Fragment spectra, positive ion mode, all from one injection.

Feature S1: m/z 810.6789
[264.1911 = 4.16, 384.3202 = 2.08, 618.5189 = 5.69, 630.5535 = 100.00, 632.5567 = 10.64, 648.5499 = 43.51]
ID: Ion formula C48H92NO8+; adduct and structure open. A better scan would help confirm this. Eluted at 24.2 min.

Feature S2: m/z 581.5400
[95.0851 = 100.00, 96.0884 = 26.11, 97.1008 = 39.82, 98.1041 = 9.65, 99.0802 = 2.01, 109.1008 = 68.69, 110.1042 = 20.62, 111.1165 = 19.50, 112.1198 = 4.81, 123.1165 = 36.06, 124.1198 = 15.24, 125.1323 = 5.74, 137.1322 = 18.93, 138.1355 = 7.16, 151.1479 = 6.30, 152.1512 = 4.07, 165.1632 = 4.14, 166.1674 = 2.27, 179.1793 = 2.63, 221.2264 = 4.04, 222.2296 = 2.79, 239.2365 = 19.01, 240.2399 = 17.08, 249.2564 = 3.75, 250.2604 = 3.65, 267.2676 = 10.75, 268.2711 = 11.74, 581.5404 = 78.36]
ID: Best ion formula, uncertain: C37H71O4+. The selected precursor is its M+2 isotope peak. Confidence 0.75. Eluted at 24.2 min.

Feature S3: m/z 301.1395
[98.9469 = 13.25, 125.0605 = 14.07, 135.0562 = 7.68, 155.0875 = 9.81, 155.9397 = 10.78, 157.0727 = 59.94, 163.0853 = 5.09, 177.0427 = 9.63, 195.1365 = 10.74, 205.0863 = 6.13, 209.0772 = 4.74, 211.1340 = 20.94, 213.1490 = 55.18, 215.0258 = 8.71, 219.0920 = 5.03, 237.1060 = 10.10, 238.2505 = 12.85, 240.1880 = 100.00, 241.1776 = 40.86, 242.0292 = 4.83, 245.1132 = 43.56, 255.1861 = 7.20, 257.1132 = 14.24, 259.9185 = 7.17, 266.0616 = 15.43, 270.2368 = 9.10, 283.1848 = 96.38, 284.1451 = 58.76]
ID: Best ion formula, uncertain: C16H22NaO4+. A better scan would help confirm this. Eluted at 24.3 min.

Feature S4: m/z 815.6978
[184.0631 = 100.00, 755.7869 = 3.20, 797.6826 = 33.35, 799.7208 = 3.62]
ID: Ion formula C47H96N2O6P+; adduct and structure open. A better scan would help confirm this. Eluted at 24.4 min.

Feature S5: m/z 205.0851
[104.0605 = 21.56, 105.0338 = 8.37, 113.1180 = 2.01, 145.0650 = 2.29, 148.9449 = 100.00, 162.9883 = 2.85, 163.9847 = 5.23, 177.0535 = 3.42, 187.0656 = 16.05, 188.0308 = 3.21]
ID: Best ion formula, uncertain: C12H13O3+. Much of the strong signal is not assigned to this ion. Eluted at 24.4 min.

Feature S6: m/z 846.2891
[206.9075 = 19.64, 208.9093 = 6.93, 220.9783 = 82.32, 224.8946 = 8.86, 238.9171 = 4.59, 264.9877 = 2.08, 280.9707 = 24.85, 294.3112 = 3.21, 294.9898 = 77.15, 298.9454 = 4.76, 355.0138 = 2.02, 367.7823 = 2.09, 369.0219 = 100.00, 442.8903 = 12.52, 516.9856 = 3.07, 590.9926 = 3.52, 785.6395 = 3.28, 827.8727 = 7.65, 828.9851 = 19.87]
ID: Reads as siloxane background ion. A better scan would help confirm this. Confidence 0.93. Eluted at 24.4 min.

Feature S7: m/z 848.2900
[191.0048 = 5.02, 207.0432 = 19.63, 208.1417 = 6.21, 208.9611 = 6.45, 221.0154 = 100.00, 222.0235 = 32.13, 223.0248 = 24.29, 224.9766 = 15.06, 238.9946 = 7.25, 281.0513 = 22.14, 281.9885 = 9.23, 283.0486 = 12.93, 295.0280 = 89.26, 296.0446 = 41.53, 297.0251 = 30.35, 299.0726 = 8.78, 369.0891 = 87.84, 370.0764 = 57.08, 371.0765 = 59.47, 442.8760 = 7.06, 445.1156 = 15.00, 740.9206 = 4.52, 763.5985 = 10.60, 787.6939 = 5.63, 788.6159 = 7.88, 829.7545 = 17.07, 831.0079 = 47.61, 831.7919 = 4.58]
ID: Reads as siloxane background ion. A better scan would help confirm this. Confidence 0.93. Eluted at 24.4 min.

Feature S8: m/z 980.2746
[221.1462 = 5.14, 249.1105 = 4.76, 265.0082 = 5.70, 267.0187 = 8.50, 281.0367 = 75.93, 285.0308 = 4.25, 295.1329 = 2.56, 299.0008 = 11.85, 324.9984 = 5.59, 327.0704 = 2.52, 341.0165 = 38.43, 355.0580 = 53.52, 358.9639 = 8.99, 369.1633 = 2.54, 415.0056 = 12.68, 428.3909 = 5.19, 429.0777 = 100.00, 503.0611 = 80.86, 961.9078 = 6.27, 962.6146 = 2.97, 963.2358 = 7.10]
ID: Reads as siloxane background ion. A better scan would help confirm this. Confidence 0.93. Eluted at 24.6 min.

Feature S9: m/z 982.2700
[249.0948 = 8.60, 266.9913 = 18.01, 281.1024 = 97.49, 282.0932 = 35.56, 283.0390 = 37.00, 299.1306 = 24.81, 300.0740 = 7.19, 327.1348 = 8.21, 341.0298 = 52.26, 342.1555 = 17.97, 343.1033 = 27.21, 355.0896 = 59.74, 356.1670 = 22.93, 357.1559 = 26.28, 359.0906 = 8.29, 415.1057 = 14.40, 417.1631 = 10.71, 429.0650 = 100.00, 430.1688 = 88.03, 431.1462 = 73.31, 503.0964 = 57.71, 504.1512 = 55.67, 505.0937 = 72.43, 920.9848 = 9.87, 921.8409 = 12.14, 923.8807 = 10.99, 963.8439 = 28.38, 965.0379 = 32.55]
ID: Reads as siloxane background ion. A better scan would help confirm this. Confidence 0.90. Eluted at 24.6 min.

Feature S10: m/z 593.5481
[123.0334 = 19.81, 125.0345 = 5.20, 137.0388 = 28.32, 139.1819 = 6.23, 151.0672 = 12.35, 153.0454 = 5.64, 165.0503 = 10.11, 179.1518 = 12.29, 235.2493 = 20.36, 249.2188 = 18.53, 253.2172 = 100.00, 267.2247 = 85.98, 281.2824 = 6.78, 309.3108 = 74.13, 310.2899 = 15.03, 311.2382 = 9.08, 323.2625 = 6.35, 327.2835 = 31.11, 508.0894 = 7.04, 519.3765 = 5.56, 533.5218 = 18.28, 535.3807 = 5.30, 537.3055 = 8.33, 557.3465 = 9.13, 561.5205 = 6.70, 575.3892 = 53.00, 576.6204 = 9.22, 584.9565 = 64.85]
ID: Best ion formula, uncertain: C38H73O4+. A better scan would help confirm this. Eluted at 24.6 min.

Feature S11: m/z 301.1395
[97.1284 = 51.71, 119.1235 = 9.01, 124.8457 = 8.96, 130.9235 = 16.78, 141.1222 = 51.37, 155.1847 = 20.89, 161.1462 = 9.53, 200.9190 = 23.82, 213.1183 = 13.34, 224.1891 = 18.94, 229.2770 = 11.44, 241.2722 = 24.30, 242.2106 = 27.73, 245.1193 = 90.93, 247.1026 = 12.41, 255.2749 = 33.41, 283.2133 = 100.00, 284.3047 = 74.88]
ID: Best ion formula, uncertain: C16H22NaO4+. A better scan would help confirm this. Eluted at 24.7 min.

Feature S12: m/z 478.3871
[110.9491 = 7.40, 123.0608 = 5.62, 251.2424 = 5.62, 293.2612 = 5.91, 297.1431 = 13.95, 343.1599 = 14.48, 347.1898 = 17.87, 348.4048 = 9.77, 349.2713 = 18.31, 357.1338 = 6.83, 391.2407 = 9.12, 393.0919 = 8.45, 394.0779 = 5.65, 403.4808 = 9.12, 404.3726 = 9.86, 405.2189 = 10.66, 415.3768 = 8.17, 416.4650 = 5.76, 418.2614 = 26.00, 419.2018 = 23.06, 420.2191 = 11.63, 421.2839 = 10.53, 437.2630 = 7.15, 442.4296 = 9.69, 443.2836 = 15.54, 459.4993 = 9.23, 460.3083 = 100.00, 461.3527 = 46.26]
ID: Best ion formula, uncertain: C29H52NO4+. Much of the strong signal is not assigned to this ion. Eluted at 24.9 min.

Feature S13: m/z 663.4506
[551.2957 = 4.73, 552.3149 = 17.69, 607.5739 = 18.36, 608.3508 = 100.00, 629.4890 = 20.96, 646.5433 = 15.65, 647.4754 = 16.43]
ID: Ion formula C42H64O4P+; adduct and structure open. A better scan would help confirm this. Much of the strong signal is not assigned to this ion. Eluted at 24.9 min.

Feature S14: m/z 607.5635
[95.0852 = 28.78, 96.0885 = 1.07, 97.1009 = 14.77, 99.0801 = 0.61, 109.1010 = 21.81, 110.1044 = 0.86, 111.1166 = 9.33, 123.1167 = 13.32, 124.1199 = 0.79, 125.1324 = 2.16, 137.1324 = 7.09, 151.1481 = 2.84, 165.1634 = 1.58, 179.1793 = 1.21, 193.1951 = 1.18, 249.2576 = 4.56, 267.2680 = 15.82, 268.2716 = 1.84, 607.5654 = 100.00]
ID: Ion formula C39H75O4+; adduct and structure open. Likely class: Glycerolipids. Confidence 1.00. Eluted at 24.9 min.
Peaks: 607.5654 = C39H75O4+ (precursor) | 267.2680 = C18H35O+ | 249.2576 = C18H33+ | 193.1951 = C14H25+ | 179.1793 = C13H23+ | 165.1634 = C12H21+ | 151.1481 = C11H19+ | 137.1324 = C10H17+ | 125.1324 = C9H17+ | 123.1167 = C9H15+ | 111.1166 = C8H15+ | 109.1010 = C8H13+ | 97.1009 = C7H13+ | 95.0852 = C7H11+

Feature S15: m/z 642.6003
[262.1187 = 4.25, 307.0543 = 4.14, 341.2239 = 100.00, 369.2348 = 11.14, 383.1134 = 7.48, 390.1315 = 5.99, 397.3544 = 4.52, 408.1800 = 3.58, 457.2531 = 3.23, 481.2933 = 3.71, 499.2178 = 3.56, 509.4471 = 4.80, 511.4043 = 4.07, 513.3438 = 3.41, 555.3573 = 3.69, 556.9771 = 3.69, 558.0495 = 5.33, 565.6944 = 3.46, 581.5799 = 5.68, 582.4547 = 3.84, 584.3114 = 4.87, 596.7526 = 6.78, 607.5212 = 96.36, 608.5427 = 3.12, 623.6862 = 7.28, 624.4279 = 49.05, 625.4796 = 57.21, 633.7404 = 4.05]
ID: Best ion formula, uncertain: C39H80NO5+. Eluted at 25.0 min.

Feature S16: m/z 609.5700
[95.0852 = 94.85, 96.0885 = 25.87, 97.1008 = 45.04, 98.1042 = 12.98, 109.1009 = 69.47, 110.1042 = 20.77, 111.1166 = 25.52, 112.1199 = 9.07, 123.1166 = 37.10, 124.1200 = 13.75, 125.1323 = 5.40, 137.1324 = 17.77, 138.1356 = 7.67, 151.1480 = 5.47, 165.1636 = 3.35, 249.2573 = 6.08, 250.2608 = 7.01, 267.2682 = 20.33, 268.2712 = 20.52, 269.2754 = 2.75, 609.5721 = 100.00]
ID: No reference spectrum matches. Tentative formulas, best first: C41H73N2O+ 0.16. Low-mass fragments fit 151.1480 C11H19+, 137.1324 C10H17+, 125.1323 C9H17+, 123.1166 C9H15+, 111.1166 C8H15+, 109.1009 C8H13+, 97.1008 C7H13+, 95.0852 C7H11+. Eluted at 25.0 min.

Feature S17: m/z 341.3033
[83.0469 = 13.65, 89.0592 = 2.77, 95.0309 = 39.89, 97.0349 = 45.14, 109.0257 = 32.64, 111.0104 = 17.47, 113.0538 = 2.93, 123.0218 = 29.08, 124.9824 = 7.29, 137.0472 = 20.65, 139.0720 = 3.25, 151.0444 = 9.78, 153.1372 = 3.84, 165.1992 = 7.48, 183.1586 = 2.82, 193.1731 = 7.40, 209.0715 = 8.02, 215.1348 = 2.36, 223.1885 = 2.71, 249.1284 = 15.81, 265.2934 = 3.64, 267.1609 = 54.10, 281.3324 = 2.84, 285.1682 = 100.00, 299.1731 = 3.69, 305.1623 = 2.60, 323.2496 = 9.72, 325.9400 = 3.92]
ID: Ion formula C21H41O3+; adduct and structure open. A better scan would help confirm this. Much of the strong signal is not assigned to this ion. Eluted at 25.1 min.

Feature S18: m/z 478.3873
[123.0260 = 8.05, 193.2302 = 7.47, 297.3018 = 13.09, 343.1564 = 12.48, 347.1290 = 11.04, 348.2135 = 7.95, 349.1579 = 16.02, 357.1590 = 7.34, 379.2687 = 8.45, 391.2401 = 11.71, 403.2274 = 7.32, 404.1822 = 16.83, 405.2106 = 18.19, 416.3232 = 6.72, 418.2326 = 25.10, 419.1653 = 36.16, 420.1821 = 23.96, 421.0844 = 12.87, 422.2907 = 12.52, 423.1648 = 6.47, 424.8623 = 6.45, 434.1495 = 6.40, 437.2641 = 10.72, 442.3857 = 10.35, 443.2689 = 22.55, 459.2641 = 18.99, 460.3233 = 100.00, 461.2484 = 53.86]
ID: Best ion formula, uncertain: C29H52NO4+. A better scan would help confirm this. Much of the strong signal is not assigned to this ion. Eluted at 25.3 min.

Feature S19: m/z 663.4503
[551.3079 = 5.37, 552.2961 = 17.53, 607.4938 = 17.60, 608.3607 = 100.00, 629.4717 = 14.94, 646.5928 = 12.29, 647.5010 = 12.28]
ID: Ion formula C42H64O4P+; adduct and structure open. A better scan would help confirm this. Much of the strong signal is not assigned to this ion. Eluted at 25.4 min.

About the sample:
Instrument: LTQ Velos ETD
Run type: pooled QC
Method: LC-MS/MS lipidomics, positive mode
Project: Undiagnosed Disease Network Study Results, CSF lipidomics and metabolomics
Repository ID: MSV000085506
